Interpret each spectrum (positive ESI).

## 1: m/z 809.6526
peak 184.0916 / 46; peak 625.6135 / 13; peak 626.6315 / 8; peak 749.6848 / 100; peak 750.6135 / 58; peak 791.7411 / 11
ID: Tentative composition C47H90N2O6P+. A better scan would help confirm this. Much of the strong signal is not assigned to this ion. tR 21.1 min.

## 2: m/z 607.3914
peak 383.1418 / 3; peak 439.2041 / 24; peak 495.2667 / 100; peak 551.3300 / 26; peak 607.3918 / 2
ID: Likely formula C38H55O4P ([M+H]+, ion C38H56O4P+). Likely class: Organic phosphoric acids and derivatives. tR 21.2 min.
Fragment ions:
  607.3918 = C38H56O4P+ precursor
  551.3300 = C34H48O4P+ (C4H8 lost)
  495.2667 = C30H40O4P+ (C8H16 lost)
  439.2041 = C26H32O4P+ (C12H24 lost)
Ranked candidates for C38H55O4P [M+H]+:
  CC(C)(C)c1ccc(OP(=O)(Oc2ccc(C(C)(C)C)cc2C(C)(C)C)Oc2ccc(C(C)(C)C)cc2C(C)(C)C)cc1 (in silico) (16%)
  (2-tert-butylphenyl) bis(2,4-ditert-butylphenyl) phosphate, CC(C)(C)c1ccc(OP(=O)(Oc2ccccc2C(C)(C)C)Oc2ccc(C(C)(C)C)cc2C(C)(C)C)c(C(C)(C)C)c1 (4%)
  none of these (80%)

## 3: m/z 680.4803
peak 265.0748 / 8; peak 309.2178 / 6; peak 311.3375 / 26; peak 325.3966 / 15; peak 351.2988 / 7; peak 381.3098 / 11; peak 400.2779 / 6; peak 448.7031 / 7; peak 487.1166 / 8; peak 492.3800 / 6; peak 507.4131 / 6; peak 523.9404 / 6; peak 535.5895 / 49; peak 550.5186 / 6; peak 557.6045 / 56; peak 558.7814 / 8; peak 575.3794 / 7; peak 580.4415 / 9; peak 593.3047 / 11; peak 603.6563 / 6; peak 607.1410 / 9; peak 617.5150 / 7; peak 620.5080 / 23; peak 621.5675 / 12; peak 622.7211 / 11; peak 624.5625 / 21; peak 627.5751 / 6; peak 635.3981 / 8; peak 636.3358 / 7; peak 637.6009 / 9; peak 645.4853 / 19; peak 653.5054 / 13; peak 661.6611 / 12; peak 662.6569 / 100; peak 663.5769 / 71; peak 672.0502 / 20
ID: Tentative composition C42H67NO4P+. Another ion of the same compound would help confirm this. tR 21.2 min.

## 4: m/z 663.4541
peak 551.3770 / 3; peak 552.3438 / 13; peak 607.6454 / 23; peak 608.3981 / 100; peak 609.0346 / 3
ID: [M+H]+ of C42H63O4P, probably Tris(2,4-di-tert-butylphenyl)phosphate, CC(C)(C)c1ccc(OP(=O)(Oc2ccc(C(C)(C)C)cc2C(C)(C)C)Oc2ccc(C(C)(C)C)cc2C(C)(C)C)c(C(C)(C)C)c1. Likely class: Organic phosphoric acids and derivatives. A better scan would help confirm this. tR 21.2 min.
Fragment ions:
  608.3981 = C38H57O4P+•
Ranked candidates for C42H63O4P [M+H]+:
  Tris(2,4-di-tert-butylphenyl)phosphate, CC(C)(C)c1ccc(OP(=O)(Oc2ccc(C(C)(C)C)cc2C(C)(C)C)Oc2ccc(C(C)(C)C)cc2C(C)(C)C)c(C(C)(C)C)c1 (78%)
  none of these (22%)

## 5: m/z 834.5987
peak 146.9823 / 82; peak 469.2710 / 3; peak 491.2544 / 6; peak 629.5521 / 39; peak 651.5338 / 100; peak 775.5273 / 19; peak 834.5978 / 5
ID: Tentative composition C46H86NNaO8P+. Likely class: Glycerophospholipids. tR 21.3 min.
Fragment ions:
  834.5978 = C46H86NNaO8P+ precursor
  775.5273 = C43H77NaO8P+ (C3H9N lost)
  629.5521 = C41H73O4+
  491.2544 = C25H41NaO6P+
  146.9823 = C2H5NaO4P+

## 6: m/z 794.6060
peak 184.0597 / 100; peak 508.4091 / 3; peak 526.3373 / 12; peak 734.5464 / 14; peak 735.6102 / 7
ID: A weak lead: PC 38:3, C46H86NO8P, [M+H-H2O]+. A better scan would help confirm this. tR 21.4 min.
Fragment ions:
  734.5464 = C43H77NO6P+ (C3H8O lost)
  184.0597 = C8H10NO4+

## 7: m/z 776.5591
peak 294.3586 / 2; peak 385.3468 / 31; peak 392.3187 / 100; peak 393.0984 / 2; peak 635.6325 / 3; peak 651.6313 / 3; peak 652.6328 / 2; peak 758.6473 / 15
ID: The ion is C45H79NO7P+. A better scan would help confirm this. tR 21.5 min.

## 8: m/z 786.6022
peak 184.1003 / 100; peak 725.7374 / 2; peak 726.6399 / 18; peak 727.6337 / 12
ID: Tentative composition C44H85NO8P+. A better scan would help confirm this. tR 21.5 min.

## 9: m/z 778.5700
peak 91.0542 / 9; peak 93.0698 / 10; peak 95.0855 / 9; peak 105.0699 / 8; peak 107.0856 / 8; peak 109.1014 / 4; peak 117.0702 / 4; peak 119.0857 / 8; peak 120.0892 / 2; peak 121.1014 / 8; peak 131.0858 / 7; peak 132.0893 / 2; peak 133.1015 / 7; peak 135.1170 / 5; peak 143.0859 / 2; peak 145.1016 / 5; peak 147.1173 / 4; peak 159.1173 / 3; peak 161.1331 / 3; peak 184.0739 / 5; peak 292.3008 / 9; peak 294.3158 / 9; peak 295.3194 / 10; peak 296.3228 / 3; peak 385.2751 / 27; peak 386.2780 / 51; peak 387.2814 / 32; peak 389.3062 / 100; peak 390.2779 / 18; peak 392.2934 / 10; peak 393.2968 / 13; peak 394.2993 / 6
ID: Tentative composition C45H79NO7P+. The selected precursor is its M+2 isotope peak. tR 21.5 min.

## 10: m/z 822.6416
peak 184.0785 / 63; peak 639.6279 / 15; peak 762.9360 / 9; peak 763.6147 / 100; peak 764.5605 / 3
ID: Tentative composition C48H89NO7P+. A better scan would help confirm this. Much of the strong signal is not assigned to this ion. tR 21.7 min.

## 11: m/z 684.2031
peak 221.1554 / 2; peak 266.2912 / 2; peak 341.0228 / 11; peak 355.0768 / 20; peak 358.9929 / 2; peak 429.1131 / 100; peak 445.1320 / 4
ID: Reads as siloxane background ion. A better scan would help confirm this. tR 21.8 min.

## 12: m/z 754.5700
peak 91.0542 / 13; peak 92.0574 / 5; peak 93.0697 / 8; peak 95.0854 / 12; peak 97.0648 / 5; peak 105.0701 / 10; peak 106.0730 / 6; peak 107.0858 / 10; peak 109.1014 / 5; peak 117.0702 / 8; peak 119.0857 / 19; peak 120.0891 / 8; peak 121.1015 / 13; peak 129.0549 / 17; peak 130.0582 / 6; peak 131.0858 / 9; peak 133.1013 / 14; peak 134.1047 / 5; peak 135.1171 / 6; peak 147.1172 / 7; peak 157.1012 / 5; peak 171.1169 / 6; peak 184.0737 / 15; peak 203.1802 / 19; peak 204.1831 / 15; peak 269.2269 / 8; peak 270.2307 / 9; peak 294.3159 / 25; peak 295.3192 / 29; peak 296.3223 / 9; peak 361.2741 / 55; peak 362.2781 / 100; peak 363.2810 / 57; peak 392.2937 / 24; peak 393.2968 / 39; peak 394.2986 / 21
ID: By mass alone: 171.1169 C13H15+, 157.1012 C12H13+, 147.1172 C11H15+, 135.1171 C10H15+, 133.1013 C10H13+, 131.0858 C10H11+, 129.0549 C6H9O3+, 121.1015 C9H13+, 119.0857 C9H11+, 117.0702 C9H9+, 109.1014 C8H13+, 107.0858 C8H11+, 105.0701 C8H9+, 97.0648 C6H9O+, 95.0854 C7H11+, 93.0697 C7H9+, 91.0542 C7H7+. No formula scored well. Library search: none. tR 21.8 min.

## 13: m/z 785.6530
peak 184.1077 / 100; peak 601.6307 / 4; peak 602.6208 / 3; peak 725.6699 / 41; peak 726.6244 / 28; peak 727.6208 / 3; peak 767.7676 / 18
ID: Tentative composition C45H90N2O6P+. A better scan would help confirm this. tR 21.9 min.

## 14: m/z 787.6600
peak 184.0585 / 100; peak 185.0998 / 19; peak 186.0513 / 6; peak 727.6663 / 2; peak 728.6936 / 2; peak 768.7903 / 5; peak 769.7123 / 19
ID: Tentative composition C45H90N2O6P+. The selected precursor is its M+2 isotope peak. tR 21.9 min.

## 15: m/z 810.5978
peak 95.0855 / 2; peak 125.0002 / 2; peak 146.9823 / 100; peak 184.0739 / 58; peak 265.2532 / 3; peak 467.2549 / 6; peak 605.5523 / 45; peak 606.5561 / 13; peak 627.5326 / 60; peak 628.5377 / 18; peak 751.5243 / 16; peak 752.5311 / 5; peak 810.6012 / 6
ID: Tentative composition C44H86NNaO8P+. A better scan would help confirm this. tR 21.9 min.
Fragment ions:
  810.6012 = C44H86NNaO8P+ precursor
  751.5243 = C41H77NaO8P+ (C3H9N lost)
  605.5523 = C39H73O4+
  467.2549 = C23H41NaO6P+
  146.9823 = C2H5NaO4P+

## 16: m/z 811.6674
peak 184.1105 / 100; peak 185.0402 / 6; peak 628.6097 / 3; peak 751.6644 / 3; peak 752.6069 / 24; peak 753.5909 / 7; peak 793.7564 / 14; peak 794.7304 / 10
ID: Probably SM 42:3;O2, C47H91N2O6P, as [M+H]+. A better scan would help confirm this. tR 22.1 min.
Fragment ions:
  753.5909 = C43H82N2O6P+ (C4H10 lost)
  752.6069 = C45H85O6P+•
  184.1105 = C6H19NO3P+

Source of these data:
Source: Homo sapiens
MS platform: LTQ Velos ETD
This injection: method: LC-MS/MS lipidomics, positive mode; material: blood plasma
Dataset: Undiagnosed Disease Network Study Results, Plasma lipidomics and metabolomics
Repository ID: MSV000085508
